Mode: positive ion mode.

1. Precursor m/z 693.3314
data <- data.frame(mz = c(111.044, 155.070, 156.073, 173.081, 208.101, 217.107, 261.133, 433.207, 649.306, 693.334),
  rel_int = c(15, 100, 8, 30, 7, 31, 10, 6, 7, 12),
  ann = c("C6H7O2+", NA, NA, "C8H13O4+", NA, "C10H17O5+", "C12H21O6+", "C20H33O10+", "C30H49O15+ loss of C2H4O", "precursor"))
Call: C32H53O16+; most likely C32H52O16 as [M+H]+. No structure assigned. Confidence 0.77. tR 302 s.

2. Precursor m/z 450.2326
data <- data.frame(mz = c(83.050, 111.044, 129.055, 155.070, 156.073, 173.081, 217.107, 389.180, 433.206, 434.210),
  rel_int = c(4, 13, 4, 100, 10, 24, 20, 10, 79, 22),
  ann = c("C5H7O+", "C6H7O2+", "C6H9O3+", NA, NA, "C8H13O4+", "C10H17O5+", "C18H29O9+ loss of C2H7NO", "C20H33O10+ loss of NH3", NA))
Call: [M+NH4]+ of C20H32O10, probably 1,4,7,14,17,20-hexaoxacyclohexacosane-8,13,21,26-tetrone, O=C1CCCCC(=O)OCCOCCOC(=O)CCCCC(=O)OCCOCCO1. Confidence 0.74. tR 317 s.
Candidates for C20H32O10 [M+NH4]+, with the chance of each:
1,4,7,14,17,20-hexaoxacyclohexacosane-8,13,21,26-tetrone, O=C1CCCCC(=O)OCCOCCOC(=O)CCCCC(=O)OCCOCCO1 0.74
something else 0.26

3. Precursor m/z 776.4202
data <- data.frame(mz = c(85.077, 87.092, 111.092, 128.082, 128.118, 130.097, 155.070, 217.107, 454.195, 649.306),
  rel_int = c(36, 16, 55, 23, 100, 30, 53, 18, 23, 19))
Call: Small ions: 87.092 C4H11N2+, 85.077 C4H9N2+. No confident formula. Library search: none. tR 298 s.

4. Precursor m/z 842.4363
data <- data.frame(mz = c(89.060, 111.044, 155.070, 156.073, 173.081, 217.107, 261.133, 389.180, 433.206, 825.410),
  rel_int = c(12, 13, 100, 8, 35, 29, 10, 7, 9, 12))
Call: Losses from the precursor: NH3 to 825.410. Small ions: 89.060 C4H9O2+. No confident formula. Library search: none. tR 302 s.

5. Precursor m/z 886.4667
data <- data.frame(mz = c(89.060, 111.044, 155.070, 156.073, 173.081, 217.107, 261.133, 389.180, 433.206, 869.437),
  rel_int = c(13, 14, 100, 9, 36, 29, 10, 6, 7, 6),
  ann = c("C4H9O2+", "C6H7O2+", NA, NA, "C8H13O4+", "C10H17O5+", "C12H21O6+", "C18H29O9+", NA, "C40H69O20+ loss of NH3"))
Call: Ion formula probably C40H72NO20+. Confidence 0.84. tR 298 s.

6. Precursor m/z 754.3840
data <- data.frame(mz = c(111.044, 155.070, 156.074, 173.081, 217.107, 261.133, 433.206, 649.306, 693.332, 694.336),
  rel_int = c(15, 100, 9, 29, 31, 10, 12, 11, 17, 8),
  ann = c("C6H7O2+", NA, NA, "C8H13O4+", "C10H17O5+", "C12H21O6+", "C20H33O10+", "C30H49O15+", "C32H53O16+ loss of C2H7NO", NA))
Call: C34H60NO17+; most likely C34H56O17 as [M+NH4]+. No structure assigned. Confidence 0.84. tR 309 s.

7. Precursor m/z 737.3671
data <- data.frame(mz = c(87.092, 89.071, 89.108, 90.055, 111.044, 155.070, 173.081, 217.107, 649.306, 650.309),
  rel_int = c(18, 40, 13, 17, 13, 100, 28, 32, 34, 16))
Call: Small ions: 90.055 C3H8NO2+, 89.108 C4H13N2+, 89.071 C3H9N2O+, 87.092 C4H11N2+. No confident formula. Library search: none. tR 296 s.

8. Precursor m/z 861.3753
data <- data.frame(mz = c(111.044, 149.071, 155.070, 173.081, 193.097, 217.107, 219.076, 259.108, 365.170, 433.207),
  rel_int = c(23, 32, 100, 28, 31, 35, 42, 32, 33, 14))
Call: No confident formula. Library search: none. tR 307 s.

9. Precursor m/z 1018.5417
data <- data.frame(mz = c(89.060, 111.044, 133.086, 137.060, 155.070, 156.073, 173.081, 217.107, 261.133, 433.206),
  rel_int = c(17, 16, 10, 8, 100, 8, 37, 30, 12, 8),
  ann = c("C4H9O2+", "C6H7O2+", NA, "C8H9O2+", NA, NA, "C8H13O4+", "C10H17O5+", "C12H21O6+", "C20H33O10+"))
Call: Ion formula probably C46H84NO23+. Confidence 0.58. tR 300 s.

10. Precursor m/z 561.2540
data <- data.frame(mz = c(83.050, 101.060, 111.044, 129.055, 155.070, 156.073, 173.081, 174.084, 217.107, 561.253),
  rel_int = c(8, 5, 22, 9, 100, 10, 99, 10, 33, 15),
  ann = c("C5H7O+", "C5H9O2+", "C6H7O2+", "C6H9O3+", NA, NA, "C8H13O4+", NA, "C10H17O5+", "precursor"))
Call: Ion formula probably C26H41O13+. Another ion of the same compound would help confirm this. Confidence 0.75. tR 295 s.

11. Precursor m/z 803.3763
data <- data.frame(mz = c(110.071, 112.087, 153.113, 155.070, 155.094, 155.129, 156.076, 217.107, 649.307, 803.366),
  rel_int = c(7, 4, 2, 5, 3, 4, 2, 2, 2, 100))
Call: No confident formula. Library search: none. tR 297 s.

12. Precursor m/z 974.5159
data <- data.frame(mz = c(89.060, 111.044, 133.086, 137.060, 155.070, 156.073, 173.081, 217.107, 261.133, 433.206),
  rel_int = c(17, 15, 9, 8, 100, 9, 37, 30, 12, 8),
  ann = c("C4H9O2+", "C6H7O2+", NA, "C8H9O2+", NA, NA, "C8H13O4+", "C10H17O5+", "C12H21O6+", "C20H33O10+"))
Call: Ion formula probably C44H80NO22+. Confidence 0.85. tR 299 s.

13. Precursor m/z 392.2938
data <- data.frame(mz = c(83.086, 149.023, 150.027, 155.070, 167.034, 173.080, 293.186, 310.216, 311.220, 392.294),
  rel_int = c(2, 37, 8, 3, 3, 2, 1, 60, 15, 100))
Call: Ranked ion formulas (unconfirmed): C20H43NO4P+, score 0.09. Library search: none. tR 314 s.

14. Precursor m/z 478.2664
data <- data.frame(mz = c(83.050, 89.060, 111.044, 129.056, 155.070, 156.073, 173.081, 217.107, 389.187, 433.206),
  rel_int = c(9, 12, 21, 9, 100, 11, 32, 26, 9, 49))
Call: Losses from the precursor: C2H7N to 433.206. Small ions: 89.060 C4H9O2+, 83.050 C5H7O+. Ranked ion formulas (unconfirmed): C22H40NO10+, score 0.41. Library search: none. tR 308 s.

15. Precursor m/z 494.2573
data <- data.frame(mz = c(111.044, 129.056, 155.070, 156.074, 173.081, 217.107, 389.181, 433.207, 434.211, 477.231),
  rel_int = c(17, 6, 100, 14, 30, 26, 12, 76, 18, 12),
  ann = c("C6H7O2+", "C6H9O3+", NA, NA, "C8H13O4+", "C10H17O5+", "C18H29O9+", "C20H33O10+ loss of C2H7NO", NA, "C22H37O11+ loss of NH3"))
Call: C22H40NO11+; most likely C22H36O11 as [M+NH4]+. No structure assigned. Confidence 0.88. tR 309 s.
Candidates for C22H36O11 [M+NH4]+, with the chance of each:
O=C1CCCCC(=O)OCCOCCOC(=O)CCCCC(=O)OCCOCCOCCO1 (in silico) 0.09
O=C1CCCCC(=O)OCCOC(=O)CCCCC(=O)OCCOCCOCCOCCO1 (in silico) 0.03
something else 0.88

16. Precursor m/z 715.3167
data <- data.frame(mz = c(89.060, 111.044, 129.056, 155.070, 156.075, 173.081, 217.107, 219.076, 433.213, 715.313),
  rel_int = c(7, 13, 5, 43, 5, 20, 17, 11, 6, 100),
  ann = c("C4H9O2+", "C6H7O2+", "C6H9O3+", NA, NA, "C8H13O4+", NA, NA, NA, "precursor"))
Call: C32H52NaO16+; most likely C32H52O16 as [M+Na]+. No structure assigned. Likely class: Carboxylic acids and derivatives. Another ion of the same compound would help confirm this. Confidence 0.89. tR 316 s.

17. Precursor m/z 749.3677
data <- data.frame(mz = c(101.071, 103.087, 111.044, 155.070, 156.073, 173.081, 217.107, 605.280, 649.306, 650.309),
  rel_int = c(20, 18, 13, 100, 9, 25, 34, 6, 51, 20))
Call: Small ions: 103.087 C4H11N2O+, 101.071 C4H9N2O+. No confident formula. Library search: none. tR 295 s.

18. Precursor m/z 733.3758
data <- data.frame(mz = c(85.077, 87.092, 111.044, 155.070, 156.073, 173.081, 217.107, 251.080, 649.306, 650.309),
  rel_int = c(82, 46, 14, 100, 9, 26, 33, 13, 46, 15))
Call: Small ions: 87.092 C4H11N2+, 85.077 C4H9N2+. No confident formula. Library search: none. tR 296 s.

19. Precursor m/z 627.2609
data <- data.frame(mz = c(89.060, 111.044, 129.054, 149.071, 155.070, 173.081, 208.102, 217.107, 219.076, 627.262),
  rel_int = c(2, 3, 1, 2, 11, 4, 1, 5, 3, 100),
  ann = c("C4H9O2+", "C6H7O2+", "C6H9O3+", NA, NA, "C8H13O4+", NA, NA, NA, "precursor"))
Call: Ion formula probably C28H44NaO14+. Another ion of the same compound would help confirm this. Confidence 0.72. tR 312 s.

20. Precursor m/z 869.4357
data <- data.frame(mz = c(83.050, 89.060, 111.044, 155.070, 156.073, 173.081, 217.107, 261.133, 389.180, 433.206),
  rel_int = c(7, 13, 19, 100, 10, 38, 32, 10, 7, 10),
  ann = c("C5H7O+", "C4H9O2+", "C6H7O2+", NA, NA, "C8H13O4+", "C10H17O5+", "C12H21O6+", "C18H29O9+", "C20H33O10+"))
Call: Ion formula probably C40H69O20+. Another ion of the same compound would help confirm this. Confidence 0.69. tR 301 s.

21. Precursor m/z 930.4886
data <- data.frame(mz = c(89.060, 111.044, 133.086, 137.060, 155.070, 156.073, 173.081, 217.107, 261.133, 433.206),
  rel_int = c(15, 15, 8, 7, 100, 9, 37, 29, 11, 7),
  ann = c("C4H9O2+", "C6H7O2+", NA, "C8H9O2+", NA, NA, "C8H13O4+", "C10H17O5+", "C12H21O6+", "C20H33O10+"))
Call: Ion formula probably C42H76NO21+. Confidence 0.58. tR 299 s.

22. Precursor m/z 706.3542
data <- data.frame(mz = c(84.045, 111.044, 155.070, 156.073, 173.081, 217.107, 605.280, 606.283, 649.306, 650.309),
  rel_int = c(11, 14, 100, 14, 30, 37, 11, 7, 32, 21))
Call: Small ions: 84.045 C4H6NO+. No confident formula. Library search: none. tR 295 s.

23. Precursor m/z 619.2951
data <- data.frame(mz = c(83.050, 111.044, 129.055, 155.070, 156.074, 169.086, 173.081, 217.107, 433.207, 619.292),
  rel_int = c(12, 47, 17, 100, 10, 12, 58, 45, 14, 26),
  ann = c("C5H7O+", "C6H7O2+", "C6H9O3+", NA, NA, "C9H13O3+", "C8H13O4+", "C10H17O5+", "C20H33O10+", "precursor"))
Call: Ion formula probably C29H47O14+. Another ion of the same compound would help confirm this. Confidence 0.66. tR 314 s.

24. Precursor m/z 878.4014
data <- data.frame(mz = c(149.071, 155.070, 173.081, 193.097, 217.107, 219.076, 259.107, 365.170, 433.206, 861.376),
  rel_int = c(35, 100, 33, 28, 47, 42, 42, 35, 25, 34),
  ann = c("C8H9N2O+", NA, NA, "C10H13N2O2+", NA, "C11H11N2O3+", "C14H15N2O3+", NA, NA, "C41H57N4O16+ loss of NH3"))
Call: Ion formula probably C41H60N5O16+. Confidence 0.58. tR 315 s.

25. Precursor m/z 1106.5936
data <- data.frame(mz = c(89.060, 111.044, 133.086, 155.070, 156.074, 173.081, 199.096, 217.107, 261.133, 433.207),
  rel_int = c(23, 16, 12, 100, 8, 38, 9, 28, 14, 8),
  ann = c("C4H9O2+", "C6H7O2+", NA, NA, NA, "C8H13O4+", "C10H15O4+", "C10H17O5+", "C12H21O6+", "C20H33O10+"))
Call: C50H92NO25+; most likely C50H88O25 as [M+NH4]+. No structure assigned. Confidence 0.77. tR 303 s.

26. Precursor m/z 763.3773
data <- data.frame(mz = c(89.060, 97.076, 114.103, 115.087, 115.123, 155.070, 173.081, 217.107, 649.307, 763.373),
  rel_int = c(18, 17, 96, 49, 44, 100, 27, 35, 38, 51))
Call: Small ions: 115.123 C6H15N2+, 115.087 C5H11N2O+, 97.076 C5H9N2+, 89.060 C4H9O2+. Commonly read as 89.060 (polyethylene glycol unit), though other structures fit. No confident formula. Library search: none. tR 293 s.

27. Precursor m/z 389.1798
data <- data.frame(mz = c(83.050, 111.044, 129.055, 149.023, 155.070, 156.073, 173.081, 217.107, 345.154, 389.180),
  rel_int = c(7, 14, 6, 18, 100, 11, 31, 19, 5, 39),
  ann = c("C5H7O+", "C6H7O2+", "C6H9O3+", "C8H5O3+", NA, NA, "C8H13O4+", "C10H17O5+", "C16H25O8+ loss of C2H4O", "precursor"))
Call: Tentatively 1,4,7,14,17-pentaoxacyclotricosane-8,13,18,23-tetrone, O=C1CCCCC(=O)OCCOC(=O)CCCCC(=O)OCCOCCO1 (C18H28O9, [M+H]+). Confidence 0.65. tR 293 s.
Candidates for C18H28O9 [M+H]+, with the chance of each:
1,4,7,14,17-pentaoxacyclotricosane-8,13,18,23-tetrone, O=C1CCCCC(=O)OCCOC(=O)CCCCC(=O)OCCOCCO1 0.65
something else 0.35

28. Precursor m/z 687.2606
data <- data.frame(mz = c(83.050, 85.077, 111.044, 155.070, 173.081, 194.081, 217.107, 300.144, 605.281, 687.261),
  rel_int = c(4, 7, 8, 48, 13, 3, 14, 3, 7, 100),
  ann = c("C5H7O+", NA, "C6H7O2+", NA, "C8H13O4+", NA, "C10H17O5+", NA, "C28H45O14+ loss of C2H3KO", "precursor"))
Call: C30H48KO15+; most likely C30H48O15 as [M+K]+. No structure assigned. Another ion of the same compound would help confirm this. Confidence 0.86. tR 296 s.

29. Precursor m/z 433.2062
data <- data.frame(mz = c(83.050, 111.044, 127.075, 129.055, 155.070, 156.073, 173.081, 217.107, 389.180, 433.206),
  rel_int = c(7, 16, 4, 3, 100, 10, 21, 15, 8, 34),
  ann = c("C5H7O+", "C6H7O2+", "C7H11O2+", NA, NA, NA, "C8H13O4+", "C10H17O5+", "C18H29O9+ loss of C2H4O", "precursor"))
Call: Tentatively 1,4,7,14,17,20-hexaoxacyclohexacosane-8,13,21,26-tetrone, O=C1CCCCC(=O)OCCOCCOC(=O)CCCCC(=O)OCCOCCO1 (C20H32O10, [M+H]+). Likely class: Carboxylic acids and derivatives. Confidence 0.67. tR 293 s.
Candidates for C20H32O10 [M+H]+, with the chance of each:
1,4,7,14,17,20-hexaoxacyclohexacosane-8,13,21,26-tetrone, O=C1CCCCC(=O)OCCOCCOC(=O)CCCCC(=O)OCCOCCO1 0.67
something else 0.33

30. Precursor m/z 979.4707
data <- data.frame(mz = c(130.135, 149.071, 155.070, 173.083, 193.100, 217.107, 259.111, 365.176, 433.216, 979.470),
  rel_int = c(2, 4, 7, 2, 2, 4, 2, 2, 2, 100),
  ann = c(NA, NA, NA, "C8H13O4+", NA, "C10H17O5+", NA, NA, NA, "precursor"))
Call: Ion formula probably C44H76NaO22+. Another ion of the same compound would help confirm this. Confidence 0.82. tR 303 s.

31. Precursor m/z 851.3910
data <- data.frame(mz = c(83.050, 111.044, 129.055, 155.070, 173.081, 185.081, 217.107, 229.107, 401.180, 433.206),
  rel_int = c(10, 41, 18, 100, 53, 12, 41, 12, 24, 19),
  ann = c("C5H7O+", "C6H7O2+", "C6H9O3+", NA, "C8H13O4+", "C9H13O4+", "C10H17O5+", "C11H17O5+", "C19H29O9+", "C20H33O10+"))
Call: Ion formula probably C39H63O20+. Confidence 0.69. tR 305 s.

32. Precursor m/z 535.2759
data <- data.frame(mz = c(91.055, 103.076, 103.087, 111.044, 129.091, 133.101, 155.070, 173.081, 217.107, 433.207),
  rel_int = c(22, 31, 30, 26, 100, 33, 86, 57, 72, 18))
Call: Small ions: 103.087 C4H11N2O+, 91.055 C7H7+. Commonly read as 91.055 (benzyl or tropylium), though other structures fit. No confident formula. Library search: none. tR 306 s.

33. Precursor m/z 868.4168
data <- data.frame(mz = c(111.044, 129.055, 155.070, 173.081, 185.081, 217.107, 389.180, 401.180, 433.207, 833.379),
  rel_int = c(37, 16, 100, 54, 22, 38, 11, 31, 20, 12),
  ann = c("C6H7O2+", "C6H9O3+", NA, "C8H13O4+", "C9H13O4+", "C10H17O5+", "C18H29O9+", "C19H29O9+", "C20H33O10+", "C39H61O19+ loss of H2O + NH3"))
Call: Ion formula probably C39H66NO20+. Confidence 0.85. tR 306 s.

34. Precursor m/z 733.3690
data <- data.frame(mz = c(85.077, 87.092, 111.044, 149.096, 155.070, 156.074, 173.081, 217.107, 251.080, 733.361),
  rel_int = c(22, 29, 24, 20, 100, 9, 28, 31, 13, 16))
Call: Small ions: 87.092 C4H11N2+, 85.077 C4H9N2+. No confident formula. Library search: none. tR 317 s.

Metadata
Sample origin: Homo sapiens
Instrument: Q Exactive
Study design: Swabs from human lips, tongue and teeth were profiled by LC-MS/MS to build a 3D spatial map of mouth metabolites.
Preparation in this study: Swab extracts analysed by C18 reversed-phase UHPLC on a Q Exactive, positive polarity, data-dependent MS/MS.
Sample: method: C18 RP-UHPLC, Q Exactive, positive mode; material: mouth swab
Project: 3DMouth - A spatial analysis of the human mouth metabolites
Tags: Human, Swab, Mouth, Teeth
